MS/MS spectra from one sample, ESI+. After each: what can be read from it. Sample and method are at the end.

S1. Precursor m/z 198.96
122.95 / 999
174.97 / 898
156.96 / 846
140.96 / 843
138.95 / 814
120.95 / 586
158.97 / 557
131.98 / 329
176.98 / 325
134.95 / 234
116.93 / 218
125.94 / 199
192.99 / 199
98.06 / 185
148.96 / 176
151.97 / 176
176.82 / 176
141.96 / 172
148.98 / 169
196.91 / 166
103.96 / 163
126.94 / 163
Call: Likely inorganic or metal-containing ion. A better scan would help confirm this. Retention 65 s.

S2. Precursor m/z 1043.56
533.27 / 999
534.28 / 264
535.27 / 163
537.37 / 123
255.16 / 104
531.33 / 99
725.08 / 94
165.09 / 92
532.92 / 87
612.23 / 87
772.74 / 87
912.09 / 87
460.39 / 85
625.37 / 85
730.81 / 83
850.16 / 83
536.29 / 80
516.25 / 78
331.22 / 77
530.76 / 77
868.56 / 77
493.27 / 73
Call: Best ion formula, uncertain: C54H84NaO18+. Another ion of the same compound would help confirm this. Retention 343 s.

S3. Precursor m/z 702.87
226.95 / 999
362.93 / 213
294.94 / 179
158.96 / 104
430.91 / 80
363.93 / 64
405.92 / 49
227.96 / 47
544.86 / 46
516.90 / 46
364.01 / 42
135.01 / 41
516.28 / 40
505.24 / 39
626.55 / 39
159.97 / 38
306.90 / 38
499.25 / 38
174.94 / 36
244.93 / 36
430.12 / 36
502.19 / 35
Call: Probably not a sample metabolite as such: salt cluster ion, C10O10F15Na6+. Retention 779 s.

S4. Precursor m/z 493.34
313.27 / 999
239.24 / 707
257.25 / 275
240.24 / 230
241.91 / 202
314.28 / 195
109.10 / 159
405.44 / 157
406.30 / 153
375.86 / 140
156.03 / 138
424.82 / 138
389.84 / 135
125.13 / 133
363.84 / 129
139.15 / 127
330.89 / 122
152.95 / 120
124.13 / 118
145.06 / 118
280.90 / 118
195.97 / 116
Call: Best ion formula, uncertain: C25H49O9+. A better scan would help confirm this. Retention 393 s.

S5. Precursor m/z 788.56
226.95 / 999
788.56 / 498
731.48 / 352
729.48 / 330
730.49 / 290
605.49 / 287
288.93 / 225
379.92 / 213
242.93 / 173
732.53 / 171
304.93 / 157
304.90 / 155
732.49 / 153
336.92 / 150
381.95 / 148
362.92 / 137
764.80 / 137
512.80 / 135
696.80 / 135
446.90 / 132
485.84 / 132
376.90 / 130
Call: Best ion formula, uncertain: C44H80NNaO7P+. Another ion of the same compound would help confirm this. Retention 792 s.

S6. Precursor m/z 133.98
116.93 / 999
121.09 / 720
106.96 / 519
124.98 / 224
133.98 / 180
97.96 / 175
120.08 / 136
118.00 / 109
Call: Likely inorganic or metal-containing ion. Retention 258 s.

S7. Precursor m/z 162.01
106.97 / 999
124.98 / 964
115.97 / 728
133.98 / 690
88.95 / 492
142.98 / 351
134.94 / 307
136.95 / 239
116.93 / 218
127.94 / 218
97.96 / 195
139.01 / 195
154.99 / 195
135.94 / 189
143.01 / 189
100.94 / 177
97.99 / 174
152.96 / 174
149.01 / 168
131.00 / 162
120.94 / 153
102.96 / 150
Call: Likely inorganic or metal-containing ion. Retention 162 s.

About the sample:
Species: Acropora yongei
Mass spectrometer: maXis
Study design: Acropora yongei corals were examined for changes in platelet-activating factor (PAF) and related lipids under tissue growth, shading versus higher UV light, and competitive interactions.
Method: C18 UPLC, positive ESI, maXis Q-TOF
Extract: 70% methanol
Material: coral tissue extract
Data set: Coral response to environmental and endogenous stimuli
Tags: coral, bleaching, growth, ontogeny
